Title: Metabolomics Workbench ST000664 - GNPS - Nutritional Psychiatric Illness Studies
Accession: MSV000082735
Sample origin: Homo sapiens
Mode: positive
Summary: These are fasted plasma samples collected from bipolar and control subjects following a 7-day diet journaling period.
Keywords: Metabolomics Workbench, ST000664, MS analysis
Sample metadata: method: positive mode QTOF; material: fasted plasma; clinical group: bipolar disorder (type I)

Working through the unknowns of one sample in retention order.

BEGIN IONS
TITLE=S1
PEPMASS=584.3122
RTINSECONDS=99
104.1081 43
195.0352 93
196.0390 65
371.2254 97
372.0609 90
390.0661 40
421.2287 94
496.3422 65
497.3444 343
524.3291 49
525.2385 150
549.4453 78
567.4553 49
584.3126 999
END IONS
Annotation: Precursor loses C3H9N to 525.2385. Small ions: 104.1081 C5H14NO+. No confident formula. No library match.

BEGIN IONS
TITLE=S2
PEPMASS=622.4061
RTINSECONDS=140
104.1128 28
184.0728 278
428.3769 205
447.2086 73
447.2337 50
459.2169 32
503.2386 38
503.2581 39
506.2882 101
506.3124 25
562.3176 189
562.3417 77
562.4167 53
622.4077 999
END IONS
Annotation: A weak lead: PC 23:1;O, C31H60NO9P, [M+H]+. (p = 0.56).
Assigned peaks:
  184.0728 C5H15NO4P+
  428.3769 C25H50NO4+ loss of C6H11O5P
  506.2882 C24H45NO8P+ loss of C7H16O
  622.4077 C31H61NO9P+ precursor

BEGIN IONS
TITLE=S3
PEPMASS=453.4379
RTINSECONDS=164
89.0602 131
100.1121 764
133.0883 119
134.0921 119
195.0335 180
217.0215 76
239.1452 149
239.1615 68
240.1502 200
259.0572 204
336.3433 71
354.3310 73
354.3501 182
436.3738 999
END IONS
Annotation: Small ions: 100.1121 C6H14N+, 89.0602 C4H9O2+. No confident formula. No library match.

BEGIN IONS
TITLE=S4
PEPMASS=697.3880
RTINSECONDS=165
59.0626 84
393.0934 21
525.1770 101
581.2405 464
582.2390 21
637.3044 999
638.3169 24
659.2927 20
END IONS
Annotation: Candidate ion formulas, none certain: C43H57N2O2S2+, score 0.14. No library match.

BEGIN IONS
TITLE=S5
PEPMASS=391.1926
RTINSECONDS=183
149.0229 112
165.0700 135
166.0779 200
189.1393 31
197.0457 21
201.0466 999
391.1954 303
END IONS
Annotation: [M+H]+ of C25H27ClN2, probably Meclizine, Cc1cccc(CN2CCN(C(c3ccccc3)c3ccc(Cl)cc3)CC2)c1. Likely class: Benzene and substituted derivatives. (p = 0.87).
Assigned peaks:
  165.0700 C13H9+
  166.0779 C13H10+•
  201.0466 C13H10Cl+ (piece *C(c1ccccc1)c1ccc(Cl)cc1)
  391.1954 C25H28ClN2+ precursor
Chance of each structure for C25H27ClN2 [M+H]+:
  Meclizine, Cc1cccc(CN2CCN(C(c3ccccc3)c3ccc(Cl)cc3)CC2)c1 (0.87)
  Cc1ccccc1CN1CCN(C(c2ccccc2)c2ccc(Cl)cc2)CC1 (0.03)
  not listed (0.10)

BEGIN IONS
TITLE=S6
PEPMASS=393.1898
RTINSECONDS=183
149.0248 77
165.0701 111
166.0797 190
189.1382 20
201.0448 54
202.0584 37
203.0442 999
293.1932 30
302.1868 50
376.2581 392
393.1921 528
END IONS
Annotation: Ion formula probably C25H28ClN2+. The selected precursor is its M+2 isotope peak.

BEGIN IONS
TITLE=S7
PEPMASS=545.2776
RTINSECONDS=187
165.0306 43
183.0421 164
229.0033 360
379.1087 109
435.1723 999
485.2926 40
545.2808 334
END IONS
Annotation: Candidate ion formulas, none certain: C27H47O7P2+, score 0.12. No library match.

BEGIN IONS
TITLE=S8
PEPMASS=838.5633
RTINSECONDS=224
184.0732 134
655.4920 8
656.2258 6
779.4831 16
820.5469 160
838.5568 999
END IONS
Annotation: C46H81NO10P+; most likely C46H80NO10P as [M+H]+. No structure assigned. Likely class: Glycerophospholipids. (p = 0.79).
Assigned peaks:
  184.0732 C5H15NO4P+
  779.4831 C43H72O10P+ loss of C3H9N
  820.5469 C46H79NO9P+ loss of H2O
  838.5568 C46H81NO10P+ precursor

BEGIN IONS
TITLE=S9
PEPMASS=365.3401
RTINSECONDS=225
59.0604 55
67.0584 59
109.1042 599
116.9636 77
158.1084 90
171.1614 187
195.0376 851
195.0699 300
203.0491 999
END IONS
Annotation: Ion formula probably C24H45O2+. A better scan would help confirm this.

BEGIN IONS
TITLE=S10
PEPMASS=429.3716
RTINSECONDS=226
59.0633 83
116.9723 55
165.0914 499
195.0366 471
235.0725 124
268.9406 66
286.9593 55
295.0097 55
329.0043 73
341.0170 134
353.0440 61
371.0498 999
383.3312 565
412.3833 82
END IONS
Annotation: Ion formula probably C29H49O2+. A better scan would help confirm this.

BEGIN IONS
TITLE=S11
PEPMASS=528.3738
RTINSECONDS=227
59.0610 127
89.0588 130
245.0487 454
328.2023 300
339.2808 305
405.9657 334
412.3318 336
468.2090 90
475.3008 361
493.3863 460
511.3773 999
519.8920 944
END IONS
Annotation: Small ions: 89.0588 C4H9O2+, 59.0610 C2H7N2+. No confident formula. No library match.

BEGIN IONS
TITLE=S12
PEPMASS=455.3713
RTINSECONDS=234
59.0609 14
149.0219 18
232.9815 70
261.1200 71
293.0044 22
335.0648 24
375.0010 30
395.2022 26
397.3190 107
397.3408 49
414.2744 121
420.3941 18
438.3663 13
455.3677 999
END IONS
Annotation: Small ions: 59.0609 C2H7N2+. No confident formula. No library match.

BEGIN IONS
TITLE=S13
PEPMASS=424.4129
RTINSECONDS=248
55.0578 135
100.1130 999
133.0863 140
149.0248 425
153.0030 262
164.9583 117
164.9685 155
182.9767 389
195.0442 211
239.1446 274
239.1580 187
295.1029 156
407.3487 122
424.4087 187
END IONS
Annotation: Small ions: 100.1130 C6H14N+. No confident formula. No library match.

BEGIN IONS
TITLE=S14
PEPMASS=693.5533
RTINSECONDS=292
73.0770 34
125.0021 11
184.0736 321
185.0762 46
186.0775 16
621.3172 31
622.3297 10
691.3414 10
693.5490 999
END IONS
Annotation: Small ions: 73.0770 C3H9N2+. Candidate ion formulas, none certain: C37H78N2O7P+, score 0.15. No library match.

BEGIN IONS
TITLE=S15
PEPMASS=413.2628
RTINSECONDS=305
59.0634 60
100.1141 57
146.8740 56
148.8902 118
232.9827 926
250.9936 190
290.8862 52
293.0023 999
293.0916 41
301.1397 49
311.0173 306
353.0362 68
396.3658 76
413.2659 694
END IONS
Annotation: Ion formula probably C24H38NaO4+. Much of the strong signal is not assigned to this ion.

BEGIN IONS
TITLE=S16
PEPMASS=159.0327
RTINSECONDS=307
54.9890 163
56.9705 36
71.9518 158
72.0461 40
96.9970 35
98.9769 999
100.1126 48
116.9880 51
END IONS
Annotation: Likely inorganic or metal-containing ion. (p = 0.80)

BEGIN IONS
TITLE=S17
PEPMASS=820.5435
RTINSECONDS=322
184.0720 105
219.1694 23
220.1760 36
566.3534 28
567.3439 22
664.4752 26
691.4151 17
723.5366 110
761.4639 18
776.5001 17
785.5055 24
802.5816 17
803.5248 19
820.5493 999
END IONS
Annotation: Precursor loses H2O + NH3 to 785.5055. No confident formula. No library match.

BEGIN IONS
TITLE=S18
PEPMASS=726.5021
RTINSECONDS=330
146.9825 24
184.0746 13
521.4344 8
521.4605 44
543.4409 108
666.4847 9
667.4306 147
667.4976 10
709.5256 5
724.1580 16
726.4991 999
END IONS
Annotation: Precursor loses C3H9N to 667.4306. Candidate ion formulas, none certain: C38H74NNaO8P+, score 0.41. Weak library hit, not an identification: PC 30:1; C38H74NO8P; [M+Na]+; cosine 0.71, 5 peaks.

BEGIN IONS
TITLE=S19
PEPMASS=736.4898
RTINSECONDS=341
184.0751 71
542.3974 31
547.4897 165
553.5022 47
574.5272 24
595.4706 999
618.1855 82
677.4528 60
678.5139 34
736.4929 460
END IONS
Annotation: Ion formula probably C41H71NO8P+.

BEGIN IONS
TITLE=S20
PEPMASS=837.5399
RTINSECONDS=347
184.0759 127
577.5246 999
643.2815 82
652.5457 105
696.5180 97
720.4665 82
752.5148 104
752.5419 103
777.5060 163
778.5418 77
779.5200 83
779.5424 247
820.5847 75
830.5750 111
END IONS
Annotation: Ion formula probably C50H78O8P+. Another ion of the same compound would help confirm this.

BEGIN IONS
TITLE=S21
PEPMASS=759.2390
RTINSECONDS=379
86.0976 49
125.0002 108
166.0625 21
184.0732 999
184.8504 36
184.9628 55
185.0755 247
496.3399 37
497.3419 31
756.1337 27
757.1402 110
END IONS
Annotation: No confident formula. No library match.

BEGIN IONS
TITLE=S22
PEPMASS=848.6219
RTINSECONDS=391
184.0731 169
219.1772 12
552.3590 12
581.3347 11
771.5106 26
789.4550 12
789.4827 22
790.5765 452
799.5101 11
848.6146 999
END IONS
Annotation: Ion formula probably C49H87NO8P+.
Assigned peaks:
  184.0731 C5H15NO4P+
  790.5765 C46H81NO7P+ loss of C3H6O
  848.6146 C49H87NO8P+ precursor

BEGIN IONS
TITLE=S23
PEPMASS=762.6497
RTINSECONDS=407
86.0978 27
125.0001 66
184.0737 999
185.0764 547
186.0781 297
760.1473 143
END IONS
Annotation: Ion formula probably C42H89N3O6P+. Another ion of the same compound would help confirm this. (p = 0.55).
Assigned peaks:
  125.0001 C2H6O4P+
  184.0737 C5H15NO4P+

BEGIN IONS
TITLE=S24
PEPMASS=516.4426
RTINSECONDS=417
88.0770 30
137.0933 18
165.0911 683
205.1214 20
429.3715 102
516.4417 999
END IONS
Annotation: Ion formula probably C33H58NO3+. Likely class: Prenol lipids. (p = 0.71).
Assigned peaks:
  165.0911 C10H13O2+
  429.3715 C29H49O2+ loss of C4H9NO
  516.4417 C33H58NO3+ precursor

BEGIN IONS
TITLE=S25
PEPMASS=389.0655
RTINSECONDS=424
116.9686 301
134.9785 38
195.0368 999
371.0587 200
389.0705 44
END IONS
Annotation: Possibly a dimer of the ion at 195.0368. Candidate ion formulas, none certain: C18H12F3N4OS+, score 0.58. Top candidate: [M+H]+ of C18H11F3N4OS. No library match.

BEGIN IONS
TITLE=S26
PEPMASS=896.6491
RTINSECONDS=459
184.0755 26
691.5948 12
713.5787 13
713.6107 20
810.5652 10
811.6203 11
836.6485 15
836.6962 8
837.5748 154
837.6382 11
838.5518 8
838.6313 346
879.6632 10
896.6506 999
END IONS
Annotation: Ion formula C52H92NNaO7P+; adduct and structure open.

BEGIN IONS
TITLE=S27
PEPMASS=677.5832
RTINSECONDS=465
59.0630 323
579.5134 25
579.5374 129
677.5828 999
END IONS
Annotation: Ion formula probably C41H77N2O5+. Another ion of the same compound would help confirm this.

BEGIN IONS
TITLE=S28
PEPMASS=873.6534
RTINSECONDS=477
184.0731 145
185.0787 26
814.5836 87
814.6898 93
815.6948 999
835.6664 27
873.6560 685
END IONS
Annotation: Ion formula probably C50H92NNaO7P+. The selected precursor is its M+1 isotope peak.

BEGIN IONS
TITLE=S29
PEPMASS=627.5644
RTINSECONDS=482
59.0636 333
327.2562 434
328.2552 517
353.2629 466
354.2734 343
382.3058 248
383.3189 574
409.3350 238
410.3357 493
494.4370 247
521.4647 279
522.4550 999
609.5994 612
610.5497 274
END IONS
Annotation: Ion formula probably C37H75N2O5+. Another ion of the same compound would help confirm this.
